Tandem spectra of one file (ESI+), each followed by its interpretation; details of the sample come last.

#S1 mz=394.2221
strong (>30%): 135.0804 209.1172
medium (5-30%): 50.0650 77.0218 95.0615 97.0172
Likely Bisphenol A bis(2,3-dihydroxypropyl) ether, CC(C)(c1ccc(OCC(O)CO)cc1)c1ccc(OCC(O)CO)cc1 (C21H28O6, [M+NH4]+). (p = 0.84). Retention 0.4 min. Energy setting: 30.
Candidates for C21H28O6 [M+NH4]+, with the chance of each: Bisphenol A bis(2,3-dihydroxypropyl) ether, CC(C)(c1ccc(OCC(O)CO)cc1)c1ccc(OCC(O)CO)cc1: 0.84; other: 0.16
Peak assignments: 135.0804 C9H11O+; 209.1172 C12H17O3+ (piece *C(C)(C)c1ccc(OCC(O)CO)cc1)

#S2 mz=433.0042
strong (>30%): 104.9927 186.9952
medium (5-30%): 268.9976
Likely salt cluster ion: C10H15O10Na6+. (p = 0.87). Retention 0.4 min. Energy setting: 30.

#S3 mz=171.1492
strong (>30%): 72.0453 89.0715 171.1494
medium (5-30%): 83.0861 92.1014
[M+H]+ of C9H18N2O; best candidate, uncertain: 3-Cyclohexyl-1,1-dimethylurea, CN(C)C(=O)NC1CCCCC1. (p = 0.54). Retention 0.2 min. Energy setting: 30.
Candidates for C9H18N2O [M+H]+, with the chance of each: 3-Cyclohexyl-1,1-dimethylurea, CN(C)C(=O)NC1CCCCC1: 0.54; other: 0.46
Peak assignments: 72.0453 C3H6NO+ (C6H13N lost); 83.0861 C6H11+ (C3H8N2O lost); 89.0715 C3H9N2O+ (C6H10 lost); 171.1494 C9H19N2O+ (precursor)

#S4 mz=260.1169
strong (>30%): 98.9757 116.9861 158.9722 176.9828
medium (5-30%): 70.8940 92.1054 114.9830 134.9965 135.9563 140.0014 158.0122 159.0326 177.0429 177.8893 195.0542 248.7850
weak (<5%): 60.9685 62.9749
Likely calcium adduct ion: CaC10H22NO4+. (p = 0.93). Retention 0.2 min. Energy setting: 30.

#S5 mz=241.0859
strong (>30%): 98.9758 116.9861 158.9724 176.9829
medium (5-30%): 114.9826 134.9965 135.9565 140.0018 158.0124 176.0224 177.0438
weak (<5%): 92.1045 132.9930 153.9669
Likely calcium adduct ion: CaC9H17N2O3+. (p = 0.76) The spectrum may be mixed. Retention 0.0 min. Energy setting: 30.

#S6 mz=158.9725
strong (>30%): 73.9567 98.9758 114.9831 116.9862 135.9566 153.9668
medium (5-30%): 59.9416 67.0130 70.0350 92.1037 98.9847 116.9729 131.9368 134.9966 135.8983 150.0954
Likely inorganic or metal-containing ion. (p = 0.80) The spectrum may be mixed. Retention 0.0 min. Energy setting: 30.

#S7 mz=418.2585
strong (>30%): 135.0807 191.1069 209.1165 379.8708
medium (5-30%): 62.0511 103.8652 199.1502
Ion formula C24H36NO5+; adduct and structure open. A better scan would help confirm this. (p = 0.97). Retention 0.2 min. Energy setting: 30.
Peak assignments: 135.0807 C9H11O+; 191.1069 C12H15O2+

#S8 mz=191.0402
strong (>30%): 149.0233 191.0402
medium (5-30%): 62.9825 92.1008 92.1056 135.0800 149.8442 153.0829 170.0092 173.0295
Formula: undetermined. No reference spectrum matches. The spectrum may be mixed. Retention 0.4 min. Energy setting: 30.

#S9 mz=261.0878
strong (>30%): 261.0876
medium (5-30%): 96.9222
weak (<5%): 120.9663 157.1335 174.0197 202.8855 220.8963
Ion formula probably C8H18N2NaO4S+. Retention 0.4 min. Energy setting: 30.

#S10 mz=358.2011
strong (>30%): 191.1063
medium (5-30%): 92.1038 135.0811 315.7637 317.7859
[M+NH4]+ of C21H24O4; a weak lead is Bisphenol A diglycidyl ether, CC(C)(c1ccc(OCC2CO2)cc1)c1ccc(OCC2CO2)cc1 or something close to it. (p = 0.52). Retention 0.2 min. Energy setting: 30.
Candidates for C21H24O4 [M+NH4]+, with the chance of each: Bisphenol A diglycidyl ether, CC(C)(c1ccc(OCC2CO2)cc1)c1ccc(OCC2CO2)cc1: 0.48; other: 0.52
Peak assignments: 135.0811 C9H11O+; 191.1063 C12H15O2+ (C9H13NO2 lost)

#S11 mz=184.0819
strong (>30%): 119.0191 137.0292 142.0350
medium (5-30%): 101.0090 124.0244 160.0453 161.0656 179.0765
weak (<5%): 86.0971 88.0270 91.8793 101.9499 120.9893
Likely magnesium adduct ion: MgC7H14NO3+. (p = 0.67). Retention 0.2 min. Energy setting: 30.

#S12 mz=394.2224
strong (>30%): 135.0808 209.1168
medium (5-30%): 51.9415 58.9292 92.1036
Ion formula C21H32NO6+; adduct and structure open. A better scan would help confirm this. Retention 0.2 min. Energy setting: 30.

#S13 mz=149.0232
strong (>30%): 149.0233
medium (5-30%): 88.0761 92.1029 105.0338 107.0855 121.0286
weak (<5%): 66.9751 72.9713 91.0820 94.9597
Ion formula C8H5O3+; adduct and structure open. Retention 0.4 min. Energy setting: 30.

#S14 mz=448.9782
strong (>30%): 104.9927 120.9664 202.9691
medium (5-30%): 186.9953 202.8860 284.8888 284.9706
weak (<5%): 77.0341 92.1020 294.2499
Likely inorganic or metal-containing ion. (p = 0.80). Retention 0.4 min. Energy setting: 30.

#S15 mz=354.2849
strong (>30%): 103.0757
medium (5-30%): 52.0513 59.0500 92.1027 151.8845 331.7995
Ion formula probably C17H40NO6+. Likely class: Organooxygen compounds. (p = 0.71). Retention 0.2 min. Energy setting: 30.
Candidates for C17H36O6 [M+NH4]+, with the chance of each: CCCCCCOCCOCCOCCOCCOCCOC: 0.11; 1,7-bis[2-(2-methoxyethoxy)ethoxy]heptane, COCCOCCOCCCCCCCOCCOCCOC: 0.03; other: 0.86
Peak assignments: 59.0500 C3H7O+; 103.0757 C5H11O2+

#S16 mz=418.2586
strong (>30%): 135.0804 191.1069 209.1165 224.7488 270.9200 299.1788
Ion formula C24H36NO5+; adduct and structure open. A better scan would help confirm this. Retention 0.1 min. Energy setting: 30.

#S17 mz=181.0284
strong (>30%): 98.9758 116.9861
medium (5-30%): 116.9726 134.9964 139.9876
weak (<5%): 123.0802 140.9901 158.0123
Likely inorganic or metal-containing ion. (p = 0.80). Retention 0.2 min. Energy setting: 30.

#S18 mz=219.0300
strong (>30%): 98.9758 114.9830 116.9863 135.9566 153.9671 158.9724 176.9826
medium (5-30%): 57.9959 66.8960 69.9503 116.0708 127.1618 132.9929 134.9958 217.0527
Likely inorganic or metal-containing ion. (p = 0.80) The spectrum may be mixed. Retention 0.2 min. Energy setting: 30.

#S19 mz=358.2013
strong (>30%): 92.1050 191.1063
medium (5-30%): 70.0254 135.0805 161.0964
Likely Bisphenol A diglycidyl ether, CC(C)(c1ccc(OCC2CO2)cc1)c1ccc(OCC2CO2)cc1 (C21H24O4, [M+NH4]+). (p = 0.80). Retention 0.0 min. Energy setting: 30.
Candidates for C21H24O4 [M+NH4]+, with the chance of each: Bisphenol A diglycidyl ether, CC(C)(c1ccc(OCC2CO2)cc1)c1ccc(OCC2CO2)cc1: 0.80; other: 0.20
Peak assignments: 135.0805 C9H11O+; 161.0964 C11H13O+ (C10H15NO3 lost); 191.1063 C12H15O2+ (piece *C(C)(C)c1ccc(OCC2CO2)cc1)

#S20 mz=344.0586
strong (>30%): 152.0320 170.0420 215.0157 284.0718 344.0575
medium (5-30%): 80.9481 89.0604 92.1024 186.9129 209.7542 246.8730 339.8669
Losses from the precursor: C5H7NO3 to 215.0157. Low-mass fragments fit 89.0604 C4H9O2+. Formula: undetermined. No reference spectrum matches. Retention 0.4 min. Energy setting: 30.

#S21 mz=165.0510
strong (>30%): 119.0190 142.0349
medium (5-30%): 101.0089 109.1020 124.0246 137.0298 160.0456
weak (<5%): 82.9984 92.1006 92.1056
Likely magnesium adduct ion: MgC6H9N2O2+. (p = 0.94). Retention 0.0 min. Energy setting: 30.

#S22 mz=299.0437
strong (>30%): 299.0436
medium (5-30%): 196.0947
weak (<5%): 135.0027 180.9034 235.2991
Ion formula probably C8H17KN2NaO4S+. This ion alone may not settle the call. Retention 0.4 min. Energy setting: 30.

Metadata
Sample origin: Homo sapiens
MS platform: Thermo Q Exactive Orbitrap
Study design: Human CD34+ derived erythroid cells were CRISPR edited to delete GLUT1 (SLC2A1) or given a non-targeting guide, then differentiated into reticulocytes. Metabolomics and lipidomics were run to find metabolic changes from GLUT1 absence.
This injection: method: lipidomics, positive mode; material: cultured CD34+-derived reticulocytes; extract: MeOH:MeCN:H2O (5:3:2)
Title: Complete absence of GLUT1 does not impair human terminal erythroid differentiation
